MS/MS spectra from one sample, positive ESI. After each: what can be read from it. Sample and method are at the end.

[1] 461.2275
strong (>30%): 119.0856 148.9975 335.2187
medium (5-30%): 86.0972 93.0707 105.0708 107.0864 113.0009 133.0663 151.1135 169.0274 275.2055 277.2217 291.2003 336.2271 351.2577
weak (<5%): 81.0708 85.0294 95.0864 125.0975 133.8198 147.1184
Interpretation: By mass alone: 119.0856 C9H11+, 107.0864 C8H11+, 105.0708 C8H9+, 93.0707 C7H9+, 86.0972 C5H12N+. It comes off at 4.1 min.

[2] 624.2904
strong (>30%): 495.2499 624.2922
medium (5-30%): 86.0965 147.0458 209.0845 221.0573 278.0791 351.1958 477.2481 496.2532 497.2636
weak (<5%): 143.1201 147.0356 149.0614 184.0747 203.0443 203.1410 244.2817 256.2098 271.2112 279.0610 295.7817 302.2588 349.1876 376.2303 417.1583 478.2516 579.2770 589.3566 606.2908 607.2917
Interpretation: Ion formula probably C28H47N3NaO9S+. (p = 0.83). It comes off at 4.1 min.
Fragment ions: 86.0965 C5H12N+ | 209.0845 C8H17O4S+ | 495.2499 C23H40N2NaO6S+ | 624.2922 C28H47N3NaO9S+ (precursor)

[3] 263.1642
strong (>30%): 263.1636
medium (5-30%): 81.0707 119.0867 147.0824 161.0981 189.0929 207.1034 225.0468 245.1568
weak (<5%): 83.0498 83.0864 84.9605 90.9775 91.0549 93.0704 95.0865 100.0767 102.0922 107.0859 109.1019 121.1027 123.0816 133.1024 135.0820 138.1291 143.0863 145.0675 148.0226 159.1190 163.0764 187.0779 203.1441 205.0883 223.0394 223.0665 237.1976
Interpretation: Ion formula probably C16H23O3+. It comes off at 4.0 min.

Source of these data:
Sample origin: Zea mays with Bacillus subtilis
Instrument: Q-Exactive
Preparation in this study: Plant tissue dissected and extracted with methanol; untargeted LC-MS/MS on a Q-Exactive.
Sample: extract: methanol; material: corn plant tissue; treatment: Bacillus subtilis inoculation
Study: Corn-Bacillus Interaction V
Tags: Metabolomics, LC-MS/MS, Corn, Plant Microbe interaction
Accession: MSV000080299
